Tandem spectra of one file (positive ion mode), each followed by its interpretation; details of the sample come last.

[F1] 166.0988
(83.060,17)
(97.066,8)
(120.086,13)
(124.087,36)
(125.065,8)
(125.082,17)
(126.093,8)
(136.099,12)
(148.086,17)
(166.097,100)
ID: Ion formula probably C8H12N3O+. This scan alone may not settle the call. Elutes at 806 s.
Annotated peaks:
  166.097 = precursor
  148.086 = C8H10N3+ loss of H2O
  124.087 = C6H10N3+ loss of C2H2O
  97.066 = C6H9O+ loss of C2H3N3
  83.060 = C4H7N2+ loss of C4H5NO

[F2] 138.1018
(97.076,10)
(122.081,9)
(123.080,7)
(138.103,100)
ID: Ion formula probably C7H12N3+. Elutes at 807 s.
Annotated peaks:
  138.103 = precursor
  97.076 = C5H9N2+ loss of C2H3N

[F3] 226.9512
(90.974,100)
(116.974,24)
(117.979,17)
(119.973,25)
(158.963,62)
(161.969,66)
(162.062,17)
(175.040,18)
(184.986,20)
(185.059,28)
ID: Reads as inorganic or metal-containing ion. This scan alone may not settle the call. Elutes at 807 s.

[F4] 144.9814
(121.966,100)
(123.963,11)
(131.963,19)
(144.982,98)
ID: Reads as inorganic or metal-containing ion. Elutes at 808 s.

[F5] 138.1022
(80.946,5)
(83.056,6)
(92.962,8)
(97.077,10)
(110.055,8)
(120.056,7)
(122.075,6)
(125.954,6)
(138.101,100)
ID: Ion formula probably C7H12N3+. Elutes at 808 s.

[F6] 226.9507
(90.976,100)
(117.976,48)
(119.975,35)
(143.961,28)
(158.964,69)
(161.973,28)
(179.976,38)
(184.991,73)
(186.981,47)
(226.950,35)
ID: Reads as inorganic or metal-containing ion. This scan alone may not settle the call. Elutes at 808 s.

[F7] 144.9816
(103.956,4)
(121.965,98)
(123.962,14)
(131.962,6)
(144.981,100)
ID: Reads as inorganic or metal-containing ion. Elutes at 809 s.

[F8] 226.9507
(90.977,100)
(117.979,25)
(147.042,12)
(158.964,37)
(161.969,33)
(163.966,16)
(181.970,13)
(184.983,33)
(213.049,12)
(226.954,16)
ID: Reads as inorganic or metal-containing ion. Elutes at 809 s.

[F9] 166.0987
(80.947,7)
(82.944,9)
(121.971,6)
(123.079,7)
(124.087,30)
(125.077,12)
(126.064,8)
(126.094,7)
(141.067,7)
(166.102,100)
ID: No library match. No confident formula. Precursor loses C2H2O to 124.087. Elutes at 810 s.

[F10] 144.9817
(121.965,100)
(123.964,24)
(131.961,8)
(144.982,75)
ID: Reads as inorganic or metal-containing ion. Elutes at 811 s.

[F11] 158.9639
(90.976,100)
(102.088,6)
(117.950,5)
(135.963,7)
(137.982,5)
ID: Probably not a sample metabolite as such: salt cluster ion, C2H2O4Na3+. This scan alone may not settle the call. Elutes at 811 s.

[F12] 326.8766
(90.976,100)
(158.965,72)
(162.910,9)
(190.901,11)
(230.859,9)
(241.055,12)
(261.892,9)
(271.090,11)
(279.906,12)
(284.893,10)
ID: Reads as inorganic or metal-containing ion. This scan alone may not settle the call. Elutes at 812 s.

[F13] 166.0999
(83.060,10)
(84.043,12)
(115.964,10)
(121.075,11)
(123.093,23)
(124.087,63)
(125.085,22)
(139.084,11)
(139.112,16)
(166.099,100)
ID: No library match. No confident formula. By mass alone: 123.093 C7H11N2+. Elutes at 813 s.

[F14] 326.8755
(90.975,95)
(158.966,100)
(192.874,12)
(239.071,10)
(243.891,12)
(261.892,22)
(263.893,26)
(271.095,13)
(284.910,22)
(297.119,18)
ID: Reads as inorganic or metal-containing ion. This scan alone may not settle the call. Elutes at 814 s.

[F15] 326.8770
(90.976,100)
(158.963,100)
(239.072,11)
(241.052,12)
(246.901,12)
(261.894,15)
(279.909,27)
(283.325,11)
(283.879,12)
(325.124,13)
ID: Reads as inorganic or metal-containing ion. This scan alone may not settle the call. Elutes at 815 s.

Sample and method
Organism: Citrus sinensis
Instrument: maXis 4G
Preparation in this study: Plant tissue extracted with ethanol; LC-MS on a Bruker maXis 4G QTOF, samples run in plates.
Sample metadata: hlb disease rating: 4; strain: Valencia; material: Roots; health: Sick; genotype: rootstock: Swingle
Title: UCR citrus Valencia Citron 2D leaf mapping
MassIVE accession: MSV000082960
